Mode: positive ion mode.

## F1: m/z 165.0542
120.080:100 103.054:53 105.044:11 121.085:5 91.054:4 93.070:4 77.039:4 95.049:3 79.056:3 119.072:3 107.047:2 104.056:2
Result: Small ions: 105.044 C6H5N2+, 103.054 C8H7+. Retention time: 0.4 min.

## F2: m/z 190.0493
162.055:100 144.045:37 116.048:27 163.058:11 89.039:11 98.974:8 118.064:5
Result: Losses from the precursor: CO to 162.055, CH2O2 to 144.045, C2H2O3 to 116.048. Likely Kynurenic acid, O=C(O)c1cc(=O)c2ccccc2[nH]1 (C10H7NO3, [M+H]+). Class: Quinolines and derivatives. Retention time: 1.3 min.
Ranked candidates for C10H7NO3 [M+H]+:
- 0.79 Kynurenic acid, O=C(O)c1cc(=O)c2ccccc2[nH]1
- 0.05 8-hydroxy-2-quinolinecarboxylic acid, O=C(O)c1ccc2cccc(O)c2n1
- 0.16 none of these

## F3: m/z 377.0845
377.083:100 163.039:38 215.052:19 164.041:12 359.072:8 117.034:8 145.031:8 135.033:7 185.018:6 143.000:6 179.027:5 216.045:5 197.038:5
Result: Likely Chlorogenic Acid, O=C(C=Cc1ccc(O)c(O)c1)OC1CC(O)(C(=O)O)CC(O)C1O (C16H18O9, [M+Na]+). Class: Organooxygen compounds. Retention time: 2.0 min.
Ranked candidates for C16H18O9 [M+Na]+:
- 0.72 Chlorogenic Acid, O=C(C=Cc1ccc(O)c(O)c1)OC1CC(O)(C(=O)O)CC(O)C1O
- 0.05 Cryptochlorogenic acid, O=C(C=Cc1ccc(O)c(O)c1)OC1C(O)CC(O)(C(=O)O)CC1O
- 0.03 1-Caffeoylquinic acid, O=C(C=Cc1ccc(O)c(O)c1)OC1(C(=O)O)CC(O)C(O)C(O)C1
- 0.20 none of these

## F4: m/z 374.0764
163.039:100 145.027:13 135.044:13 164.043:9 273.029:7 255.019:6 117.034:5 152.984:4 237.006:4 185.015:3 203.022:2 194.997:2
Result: No confident match or formula. Retention time: 2.2 min.

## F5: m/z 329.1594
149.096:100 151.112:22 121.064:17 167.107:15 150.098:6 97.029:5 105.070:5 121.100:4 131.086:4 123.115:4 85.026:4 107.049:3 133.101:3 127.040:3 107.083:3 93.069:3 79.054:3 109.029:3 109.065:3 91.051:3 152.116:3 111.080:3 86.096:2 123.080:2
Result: Losses from the precursor: C6H10O5 to 167.107, C6H12O6 to 149.096. Ion C16H25O7+, likely [M+H]+ of C16H24O7; structure open. Retention time: 2.9 min.

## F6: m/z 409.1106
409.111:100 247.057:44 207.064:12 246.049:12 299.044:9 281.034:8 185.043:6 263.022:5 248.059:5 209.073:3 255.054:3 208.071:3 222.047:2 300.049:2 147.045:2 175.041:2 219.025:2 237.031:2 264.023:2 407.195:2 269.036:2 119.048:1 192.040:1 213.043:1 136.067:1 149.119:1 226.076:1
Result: Losses from the precursor: C6H10O5 to 247.057. Ion C17H22NaO10+, likely [M+Na]+ of C17H22O10; structure open. Class: Cinnamic acids and derivatives. A better scan would help confirm this. Retention time: 3.2 min.
Ranked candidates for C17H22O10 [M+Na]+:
- 0.30 Sinapoylhexoside, COc1cc(C=CC(=O)OC2OC(CO)C(O)C(O)C2O)cc(OC)c1O
- 0.03 COc1cc(C=CC(=O)OC(C=O)C(O)C(O)C(O)CO)cc(OC)c1O
- 0.67 none of these

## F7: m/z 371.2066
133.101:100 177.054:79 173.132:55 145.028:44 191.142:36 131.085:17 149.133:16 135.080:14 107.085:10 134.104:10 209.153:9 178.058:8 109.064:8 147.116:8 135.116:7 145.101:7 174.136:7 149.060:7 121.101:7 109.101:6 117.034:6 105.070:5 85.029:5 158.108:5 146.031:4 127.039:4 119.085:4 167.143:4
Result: Losses from the precursor: C6H12O6 to 191.142. Composition C19H31O7+; not identified further. A better scan would help confirm this. Retention time: 3.4 min.

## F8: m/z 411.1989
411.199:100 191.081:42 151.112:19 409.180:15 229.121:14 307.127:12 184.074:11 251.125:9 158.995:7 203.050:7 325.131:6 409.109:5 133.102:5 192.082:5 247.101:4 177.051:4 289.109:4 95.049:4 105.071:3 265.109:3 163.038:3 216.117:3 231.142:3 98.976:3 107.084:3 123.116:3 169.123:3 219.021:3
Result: Small ions: 151.112 C10H15O+, 133.102 C10H13+, 107.084 C8H11+. Retention time: 3.4 min.

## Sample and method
Source given for the study: food metagenome
MS platform: maXis
Study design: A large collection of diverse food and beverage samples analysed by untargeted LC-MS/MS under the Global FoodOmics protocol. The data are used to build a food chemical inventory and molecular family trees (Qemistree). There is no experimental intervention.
Sample metadata: method: dilution 1x; material: dill
Dataset: GFOP - subsets - Qemistree
